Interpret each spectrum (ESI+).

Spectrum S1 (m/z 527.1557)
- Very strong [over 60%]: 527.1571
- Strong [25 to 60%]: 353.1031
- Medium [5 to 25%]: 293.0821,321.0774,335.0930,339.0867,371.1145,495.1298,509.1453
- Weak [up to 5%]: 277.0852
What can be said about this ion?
No confident match or formula. Retention time: 10.4 min.

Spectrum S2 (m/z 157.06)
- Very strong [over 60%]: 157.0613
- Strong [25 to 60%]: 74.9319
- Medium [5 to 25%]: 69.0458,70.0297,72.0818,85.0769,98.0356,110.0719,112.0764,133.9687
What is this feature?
Low-mass fragments fit 85.0769 C4H9N2+, 70.0297 C3H4NO+, 69.0458 C3H5N2+. Retention time: 10.4 min.

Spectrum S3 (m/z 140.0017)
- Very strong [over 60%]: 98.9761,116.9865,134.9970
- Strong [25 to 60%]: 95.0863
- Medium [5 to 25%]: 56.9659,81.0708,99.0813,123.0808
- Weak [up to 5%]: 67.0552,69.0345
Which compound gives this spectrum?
Reads as inorganic or metal-containing ion. Retention time: 10.5 min.

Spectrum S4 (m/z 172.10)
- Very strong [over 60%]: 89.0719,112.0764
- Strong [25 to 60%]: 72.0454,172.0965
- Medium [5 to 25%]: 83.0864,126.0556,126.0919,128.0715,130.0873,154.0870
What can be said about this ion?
Unassigned. Retention time: 10.3 min.

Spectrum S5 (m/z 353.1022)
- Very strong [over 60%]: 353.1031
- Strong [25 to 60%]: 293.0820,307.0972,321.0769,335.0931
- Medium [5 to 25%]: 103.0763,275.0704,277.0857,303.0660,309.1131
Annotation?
Low-mass fragments fit 103.0763 C5H11O2+. Retention time: 10.4 min.

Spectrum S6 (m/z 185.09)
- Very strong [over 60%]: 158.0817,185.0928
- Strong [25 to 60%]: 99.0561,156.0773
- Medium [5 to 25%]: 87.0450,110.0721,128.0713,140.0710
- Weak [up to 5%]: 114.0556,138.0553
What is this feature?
Low-mass fragments fit 156.0773 C6H10N3O2+, 87.0450 C4H7O2+. Retention time: 10.4 min.

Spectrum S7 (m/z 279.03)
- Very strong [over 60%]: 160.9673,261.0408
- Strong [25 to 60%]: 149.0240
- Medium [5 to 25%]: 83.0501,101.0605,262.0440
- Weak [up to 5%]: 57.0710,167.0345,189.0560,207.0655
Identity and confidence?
Low-mass fragments fit 101.0605 C5H9O2+, 83.0501 C5H7O+. Retention time: 10.3 min.

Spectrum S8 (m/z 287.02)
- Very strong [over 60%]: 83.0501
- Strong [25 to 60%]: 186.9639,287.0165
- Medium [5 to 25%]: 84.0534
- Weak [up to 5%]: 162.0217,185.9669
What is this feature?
Low-mass fragments fit 83.0501 C5H7O+. Retention time: 10.3 min.

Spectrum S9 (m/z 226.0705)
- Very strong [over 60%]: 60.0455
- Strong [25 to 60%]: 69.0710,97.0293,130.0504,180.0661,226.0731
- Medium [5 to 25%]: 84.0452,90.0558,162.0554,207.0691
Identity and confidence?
Low-mass fragments fit 130.0504 C5H8NO3+, 97.0293 C5H5O2+, 90.0558 C3H8NO2+, 84.0452 C4H6NO+, 69.0710 C5H9+. Often a marker: 84.0452 (glutamate or glutamine fragment); isomers are possible. Retention time: 10.3 min.

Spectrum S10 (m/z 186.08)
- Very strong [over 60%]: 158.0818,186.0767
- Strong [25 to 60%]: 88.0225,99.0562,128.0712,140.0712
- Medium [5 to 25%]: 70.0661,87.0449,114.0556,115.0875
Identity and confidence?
Low-mass fragments fit 70.0661 C4H8N+. Retention time: 10.4 min.

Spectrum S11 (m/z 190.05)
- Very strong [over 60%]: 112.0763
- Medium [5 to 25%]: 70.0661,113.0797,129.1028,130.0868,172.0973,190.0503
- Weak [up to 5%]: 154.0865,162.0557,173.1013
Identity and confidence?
Low-mass fragments fit 112.0763 C6H10NO+, 70.0661 C4H8N+. Often a marker: 70.0661 (proline immonium); isomers are possible. Retention time: 10.4 min.

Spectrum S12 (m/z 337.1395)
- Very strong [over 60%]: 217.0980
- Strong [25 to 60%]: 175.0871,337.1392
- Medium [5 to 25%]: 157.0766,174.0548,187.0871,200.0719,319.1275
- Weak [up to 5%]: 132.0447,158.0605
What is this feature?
Low-mass fragments fit 157.0766 C10H9N2+. Retention time: 10.5 min.

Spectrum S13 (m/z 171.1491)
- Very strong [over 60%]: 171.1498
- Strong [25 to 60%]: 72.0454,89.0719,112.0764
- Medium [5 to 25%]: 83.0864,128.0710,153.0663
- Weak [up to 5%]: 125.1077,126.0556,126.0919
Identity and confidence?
Low-mass fragments fit 126.0919 C7H12NO+, 112.0764 C6H10NO+, 89.0719 C3H9N2O+, 83.0864 C6H11+, 72.0454 C3H6NO+. Retention time: 10.3 min.

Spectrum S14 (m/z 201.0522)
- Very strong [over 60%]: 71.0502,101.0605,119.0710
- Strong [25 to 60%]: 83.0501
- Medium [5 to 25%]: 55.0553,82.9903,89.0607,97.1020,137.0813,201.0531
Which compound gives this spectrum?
Low-mass fragments fit 119.0710 C5H11O3+, 101.0605 C5H9O2+, 89.0607 C4H9O2+, 83.0501 C5H7O+, 71.0502 C4H7O+. Retention time: 10.4 min.

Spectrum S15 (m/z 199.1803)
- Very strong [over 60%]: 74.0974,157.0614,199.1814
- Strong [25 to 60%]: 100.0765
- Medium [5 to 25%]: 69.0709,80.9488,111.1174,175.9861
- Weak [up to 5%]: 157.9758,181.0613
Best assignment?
Low-mass fragments fit 111.1174 C8H15+, 100.0765 C5H10NO+, 74.0974 C4H12N+, 69.0709 C5H9+. Retention time: 10.5 min.

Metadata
Organism or sample type: Sphingomonas_sp
Mass spectrometer: Q Exactive
Preparation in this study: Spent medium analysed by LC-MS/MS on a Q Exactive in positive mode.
Sample: strain: URHD0057; material: spent medium; method: Q Exactive, positive mode, LC-MS/MS; treatment: bacterial isolate incubation in plant exudates
Data set: Avena isolates exudates uptake
Tags: Avena, isolates, exudates, uptake
